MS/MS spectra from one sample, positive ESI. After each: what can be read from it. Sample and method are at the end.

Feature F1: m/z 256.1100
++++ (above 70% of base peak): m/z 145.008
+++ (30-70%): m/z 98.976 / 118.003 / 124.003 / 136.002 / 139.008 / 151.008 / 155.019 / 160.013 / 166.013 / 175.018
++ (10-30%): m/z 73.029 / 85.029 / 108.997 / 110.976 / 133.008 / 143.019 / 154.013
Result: Reads as inorganic or metal-containing ion. This scan alone may not settle the call. Elutes at 15 s.

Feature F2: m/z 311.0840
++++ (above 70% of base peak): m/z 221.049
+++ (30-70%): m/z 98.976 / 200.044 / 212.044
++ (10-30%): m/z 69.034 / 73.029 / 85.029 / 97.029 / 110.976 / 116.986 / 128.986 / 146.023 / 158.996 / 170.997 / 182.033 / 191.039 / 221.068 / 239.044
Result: Probably not a sample metabolite as such: calcium adduct ion, CaC10H23O6S+. Elutes at 16 s.

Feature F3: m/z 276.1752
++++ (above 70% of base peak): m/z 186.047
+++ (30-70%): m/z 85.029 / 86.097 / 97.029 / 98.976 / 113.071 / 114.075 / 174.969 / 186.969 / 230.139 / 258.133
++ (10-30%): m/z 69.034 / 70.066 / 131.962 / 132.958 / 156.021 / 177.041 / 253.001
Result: Reads as inorganic or metal-containing ion. This scan alone may not settle the call. Elutes at 18 s.

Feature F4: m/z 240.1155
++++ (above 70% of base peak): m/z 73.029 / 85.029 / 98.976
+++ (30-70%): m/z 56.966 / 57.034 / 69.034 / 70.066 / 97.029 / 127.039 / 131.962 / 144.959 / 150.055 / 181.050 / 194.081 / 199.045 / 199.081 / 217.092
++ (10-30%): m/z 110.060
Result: Reads as metal adduct ion. This scan alone may not settle the call. Elutes at 19 s.

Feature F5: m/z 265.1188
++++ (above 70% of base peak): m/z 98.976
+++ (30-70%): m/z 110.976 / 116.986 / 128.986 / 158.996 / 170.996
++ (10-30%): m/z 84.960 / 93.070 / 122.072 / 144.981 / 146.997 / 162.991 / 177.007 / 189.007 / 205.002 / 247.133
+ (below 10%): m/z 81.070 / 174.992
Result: Probably not a sample metabolite as such: calcium adduct ion, CaC7H21N4O4+. Elutes at 23 s.

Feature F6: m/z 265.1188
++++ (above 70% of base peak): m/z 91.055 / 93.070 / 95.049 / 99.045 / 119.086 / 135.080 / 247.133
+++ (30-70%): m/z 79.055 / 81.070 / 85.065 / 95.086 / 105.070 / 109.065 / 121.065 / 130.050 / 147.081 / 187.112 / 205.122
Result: [M+H]+ of C13H16N2O4, probably Phenylacetylglutamine, NC(=O)CCC(NC(=O)Cc1ccccc1)C(=O)O. This scan alone may not settle the call. Elutes at 86 s.
Peak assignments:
79.055 = C6H7+ (piece *c1ccccc1)
81.070 = C6H9+
85.065 = C5H9O+
91.055 = C7H7+ benzyl/tropylium
93.070 = C7H9+ (piece *Cc1ccccc1)
95.049 = C6H7O+
95.086 = C7H11+
99.045 = C5H7O2+
105.070 = C8H9+
109.065 = C7H9O+
119.086 = C9H11+
121.065 = C8H9O+ (piece *C(=O)Cc1ccccc1)
130.050 = C5H8NO3+ (piece *C(CCC(N)=O)C(=O)O)
135.080 = C9H11O+
147.081 = C10H11O+
Structure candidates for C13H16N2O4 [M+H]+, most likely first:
Phenylacetylglutamine, NC(=O)CCC(NC(=O)Cc1ccccc1)C(=O)O 0.75
other 0.25

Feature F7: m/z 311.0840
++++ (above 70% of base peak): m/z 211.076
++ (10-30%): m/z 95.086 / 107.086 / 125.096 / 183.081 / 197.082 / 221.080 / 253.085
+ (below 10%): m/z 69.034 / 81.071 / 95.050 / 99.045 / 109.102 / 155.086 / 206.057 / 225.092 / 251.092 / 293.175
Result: Low-mass fragments fit 155.086 C12H11+, 109.102 C8H13+, 107.086 C8H11+, 95.086 C7H11+, 81.071 C6H9+, 69.034 C4H5O+. Elutes at 140 s.

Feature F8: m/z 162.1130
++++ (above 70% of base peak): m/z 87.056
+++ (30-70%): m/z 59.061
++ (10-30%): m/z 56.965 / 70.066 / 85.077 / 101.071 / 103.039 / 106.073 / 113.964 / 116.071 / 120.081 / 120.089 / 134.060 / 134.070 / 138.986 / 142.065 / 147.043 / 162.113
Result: Ion formula probably C7H16NO3+. This scan alone may not settle the call. Much of the strong signal is not assigned to this ion. Elutes at 158 s.

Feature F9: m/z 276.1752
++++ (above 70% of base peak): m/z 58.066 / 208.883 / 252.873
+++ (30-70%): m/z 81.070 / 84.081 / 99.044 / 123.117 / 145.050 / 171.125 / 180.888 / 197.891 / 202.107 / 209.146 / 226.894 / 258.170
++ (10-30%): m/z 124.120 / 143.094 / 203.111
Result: Low-mass fragments fit 123.117 C9H15+, 84.081 C5H10N+, 81.070 C6H9+, 58.066 C3H8N+. Elutes at 170 s.

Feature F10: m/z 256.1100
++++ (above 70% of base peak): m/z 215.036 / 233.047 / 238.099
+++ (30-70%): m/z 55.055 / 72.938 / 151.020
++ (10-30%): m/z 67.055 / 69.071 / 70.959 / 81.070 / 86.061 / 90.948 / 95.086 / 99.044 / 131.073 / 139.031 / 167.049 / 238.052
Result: The ion is C13H19ClNO2+. Elutes at 171 s.
Peak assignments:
55.055 = C4H7+
67.055 = C5H7+
69.071 = C5H9+
81.070 = C6H9+
86.061 = C4H8NO+
95.086 = C7H11+
99.044 = C5H7O2+
131.073 = C9H9N+•
139.031 = C8H8Cl+
167.049 = C9H10ClN+•
238.099 = C13H17ClNO+

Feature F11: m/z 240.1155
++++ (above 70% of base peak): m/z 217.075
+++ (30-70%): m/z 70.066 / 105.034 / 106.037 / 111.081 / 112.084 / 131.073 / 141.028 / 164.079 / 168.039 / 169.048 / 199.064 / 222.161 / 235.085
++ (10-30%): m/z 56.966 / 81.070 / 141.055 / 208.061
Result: Low-mass fragments fit 81.070 C6H9+, 70.066 C4H8N+. Elutes at 174 s.

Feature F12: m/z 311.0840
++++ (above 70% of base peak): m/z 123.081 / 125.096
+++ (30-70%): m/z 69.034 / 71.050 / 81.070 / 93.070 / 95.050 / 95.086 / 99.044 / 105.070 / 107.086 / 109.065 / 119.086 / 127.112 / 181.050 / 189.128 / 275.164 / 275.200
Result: Low-mass fragments fit 119.086 C9H11+, 107.086 C8H11+, 105.070 C8H9+, 95.086 C7H11+, 93.070 C7H9+, 81.070 C6H9+, 71.050 C4H7O+, 69.034 C4H5O+. Elutes at 181 s.

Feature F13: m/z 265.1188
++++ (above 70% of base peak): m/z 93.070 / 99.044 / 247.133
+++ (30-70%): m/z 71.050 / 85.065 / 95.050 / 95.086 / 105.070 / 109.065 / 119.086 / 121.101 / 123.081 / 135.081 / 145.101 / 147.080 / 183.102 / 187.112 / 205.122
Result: [M+H]+ of C13H16N2O4, probably Phenylacetylglutamine, NC(=O)CCC(NC(=O)Cc1ccccc1)C(=O)O. Likely class: Carboxylic acids and derivatives. This scan alone may not settle the call. Elutes at 184 s.
Peak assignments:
71.050 = C4H7O+
85.065 = C5H9O+
93.070 = C7H9+ (piece *Cc1ccccc1)
95.050 = C6H7O+
95.086 = C7H11+
99.044 = C5H7O2+
105.070 = C8H9+
109.065 = C7H9O+
119.086 = C9H11+
121.101 = C9H13+
123.081 = C8H11O+
135.081 = C9H11O+
145.101 = C11H13+
147.080 = C10H11O+
183.102 = C10H15O3+
Structure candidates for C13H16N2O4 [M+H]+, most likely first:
Phenylacetylglutamine, NC(=O)CCC(NC(=O)Cc1ccccc1)C(=O)O 0.75
other 0.25

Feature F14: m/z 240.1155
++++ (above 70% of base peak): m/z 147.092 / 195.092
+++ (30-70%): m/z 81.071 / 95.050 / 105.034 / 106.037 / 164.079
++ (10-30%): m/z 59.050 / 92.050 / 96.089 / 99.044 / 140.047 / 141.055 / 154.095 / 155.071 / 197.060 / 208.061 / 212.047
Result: Low-mass fragments fit 147.092 C9H11N2+, 92.050 C6H6N+, 81.071 C6H9+, 59.050 C3H7O+. Elutes at 206 s.

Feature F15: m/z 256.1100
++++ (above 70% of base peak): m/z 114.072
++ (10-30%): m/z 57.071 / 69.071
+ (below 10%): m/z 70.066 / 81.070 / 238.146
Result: Low-mass fragments fit 81.070 C6H9+, 69.071 C5H9+, 57.071 C4H9+. Elutes at 210 s.

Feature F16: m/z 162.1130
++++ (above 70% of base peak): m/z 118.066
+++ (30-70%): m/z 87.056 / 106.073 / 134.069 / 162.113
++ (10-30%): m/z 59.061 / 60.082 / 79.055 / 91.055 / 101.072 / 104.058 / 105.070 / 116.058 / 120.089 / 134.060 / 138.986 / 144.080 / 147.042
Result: The ion is C7H16NO3+. Much of the strong signal is not assigned to this ion. Elutes at 214 s.

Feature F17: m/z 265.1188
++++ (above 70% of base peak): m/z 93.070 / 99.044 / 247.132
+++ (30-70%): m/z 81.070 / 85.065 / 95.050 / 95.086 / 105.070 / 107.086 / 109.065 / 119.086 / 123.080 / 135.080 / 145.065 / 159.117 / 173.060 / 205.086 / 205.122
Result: [M+H]+ of C13H16N2O4, probably Phenylacetylglutamine, NC(=O)CCC(NC(=O)Cc1ccccc1)C(=O)O. This scan alone may not settle the call. Elutes at 216 s.
Peak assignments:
81.070 = C6H9+
85.065 = C5H9O+
93.070 = C7H9+ (piece *Cc1ccccc1)
95.050 = C6H7O+
95.086 = C7H11+
99.044 = C5H7O2+
105.070 = C8H9+
107.086 = C8H11+
109.065 = C7H9O+
119.086 = C9H11+
123.080 = C8H11O+
135.080 = C9H11O+
145.065 = C10H9O+
159.117 = C12H15+
173.060 = C11H9O2+
205.086 = C12H13O3+
Structure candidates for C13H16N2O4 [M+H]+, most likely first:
Phenylacetylglutamine, NC(=O)CCC(NC(=O)Cc1ccccc1)C(=O)O 0.75
other 0.25

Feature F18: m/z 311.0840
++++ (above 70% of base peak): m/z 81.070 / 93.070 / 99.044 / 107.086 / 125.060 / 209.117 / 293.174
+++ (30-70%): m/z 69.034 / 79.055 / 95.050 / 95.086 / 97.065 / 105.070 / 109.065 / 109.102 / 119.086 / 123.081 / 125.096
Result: Likely Sulfadimethoxine, COc1cc(NS(=O)(=O)c2ccc(N)cc2)nc(OC)n1 or a close isomer (C12H14N4O4S, [M+H]+). This scan alone may not settle the call. Elutes at 219 s.
Peak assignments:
69.034 = C4H5O+
79.055 = C6H7+
81.070 = C6H9+
93.070 = C7H9+
95.050 = C6H7O+
95.086 = C7H11+
97.065 = C6H9O+
99.044 = C5H7O2+
105.070 = C8H9+
107.086 = C8H11+
109.065 = C7H9O+
109.102 = C8H13+
119.086 = C9H11+
123.081 = C8H11O+
125.060 = C7H9O2+
125.096 = C8H13O+
209.117 = C10H15N3O2+•
Structure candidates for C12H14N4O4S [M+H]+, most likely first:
Sulfadimethoxine, COc1cc(NS(=O)(=O)c2ccc(N)cc2)nc(OC)n1 0.31
Sulfadoxine, COc1ncnc(NS(=O)(=O)c2ccc(N)cc2)c1OC 0.06
sulphamoprine, COc1cc(OC)nc(NS(=O)(=O)c2ccc(N)cc2)n1 0.05
other 0.58

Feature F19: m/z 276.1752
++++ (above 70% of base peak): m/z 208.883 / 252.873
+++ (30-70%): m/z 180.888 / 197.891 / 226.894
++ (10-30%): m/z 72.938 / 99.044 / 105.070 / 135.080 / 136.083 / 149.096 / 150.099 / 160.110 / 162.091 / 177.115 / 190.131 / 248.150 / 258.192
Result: Low-mass fragments fit 105.070 C8H9+. Elutes at 228 s.

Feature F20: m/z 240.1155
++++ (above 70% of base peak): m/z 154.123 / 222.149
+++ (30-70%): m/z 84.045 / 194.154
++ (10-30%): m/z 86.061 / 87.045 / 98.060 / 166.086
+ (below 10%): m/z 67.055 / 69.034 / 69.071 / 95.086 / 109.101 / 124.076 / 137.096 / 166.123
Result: Low-mass fragments fit 109.101 C8H13+, 95.086 C7H11+, 86.061 C4H8NO+, 84.045 C4H6NO+, 69.034 C4H5O+, 67.055 C5H7+. Elutes at 230 s.

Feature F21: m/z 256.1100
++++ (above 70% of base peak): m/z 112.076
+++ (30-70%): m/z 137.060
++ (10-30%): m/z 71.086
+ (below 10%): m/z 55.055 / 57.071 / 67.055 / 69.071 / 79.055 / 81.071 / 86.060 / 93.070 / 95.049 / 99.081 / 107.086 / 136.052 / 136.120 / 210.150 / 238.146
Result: Low-mass fragments fit 107.086 C8H11+, 93.070 C7H9+, 86.060 C4H8NO+, 81.071 C6H9+, 79.055 C6H7+, 71.086 C5H11+, 69.071 C5H9+, 67.055 C5H7+, 57.071 C4H9+, 55.055 C4H7+. Formula candidates: C13H19ClNO2+ (81% of fragment height); C14H14N3O2+ (81% of fragment height). Elutes at 245 s.

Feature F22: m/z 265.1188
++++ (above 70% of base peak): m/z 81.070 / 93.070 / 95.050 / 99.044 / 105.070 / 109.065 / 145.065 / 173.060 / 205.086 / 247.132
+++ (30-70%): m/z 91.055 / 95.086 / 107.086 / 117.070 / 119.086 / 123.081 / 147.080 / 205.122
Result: Ion formula probably C13H17N2O4+. Elutes at 257 s.
Peak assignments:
81.070 = C6H9+
91.055 = C7H7+
93.070 = C7H9+
95.050 = C6H7O+
95.086 = C7H11+
99.044 = C5H7O2+
105.070 = C8H9+
107.086 = C8H11+
109.065 = C7H9O+
117.070 = C9H9+
119.086 = C9H11+
123.081 = C8H11O+
145.065 = C10H9O+
147.080 = C10H11O+
173.060 = C11H9O2+
205.086 = C12H13O3+

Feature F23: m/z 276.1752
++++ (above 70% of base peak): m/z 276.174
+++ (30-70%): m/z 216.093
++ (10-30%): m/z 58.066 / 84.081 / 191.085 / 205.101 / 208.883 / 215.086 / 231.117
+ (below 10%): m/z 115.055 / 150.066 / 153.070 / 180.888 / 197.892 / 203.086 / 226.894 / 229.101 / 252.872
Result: Tentatively cyclobenzaprine, CN(C)CCC=C1c2ccccc2C=Cc2ccccc21 (C20H21N, [M+H]+). Elutes at 267 s.
Peak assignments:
58.066 = C3H8N+
84.081 = C5H10N+
115.055 = C9H7+
153.070 = C12H9+
191.085 = C15H11+
203.086 = C16H11+
205.101 = C16H13+
216.093 = C17H12+•
231.117 = C18H15+
276.174 = C20H22N+ precursor
Structure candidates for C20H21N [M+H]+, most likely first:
cyclobenzaprine, CN(C)CCC=C1c2ccccc2C=Cc2ccccc21 0.66
other 0.34

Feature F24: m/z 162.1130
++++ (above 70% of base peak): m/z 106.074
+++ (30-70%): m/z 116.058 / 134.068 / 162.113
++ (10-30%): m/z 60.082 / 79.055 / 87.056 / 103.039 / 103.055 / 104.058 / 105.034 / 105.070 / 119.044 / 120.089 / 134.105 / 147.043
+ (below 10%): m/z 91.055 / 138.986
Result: The ion is C7H16NO3+. This scan alone may not settle the call. Much of the strong signal is not assigned to this ion. Elutes at 282 s.

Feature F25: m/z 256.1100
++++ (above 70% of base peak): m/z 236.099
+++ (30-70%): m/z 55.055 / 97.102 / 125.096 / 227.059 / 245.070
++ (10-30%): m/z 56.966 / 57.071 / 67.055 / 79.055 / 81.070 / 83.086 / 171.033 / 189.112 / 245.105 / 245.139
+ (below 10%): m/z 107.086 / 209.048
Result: Ion formula probably C13H19ClNO2+. This scan alone may not settle the call. Much of the strong signal is not assigned to this ion. Elutes at 284 s.

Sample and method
Source given for the study: chemicals
Acquired on: Q Exactive Plus
Preparation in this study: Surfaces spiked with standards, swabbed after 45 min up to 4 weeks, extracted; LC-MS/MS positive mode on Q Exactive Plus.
Dose: 0.05 uM
Material: hydroxybupropion
Time: 2880 min
Setting: Metal surface
Study: Swabbing Project Massive Documents data
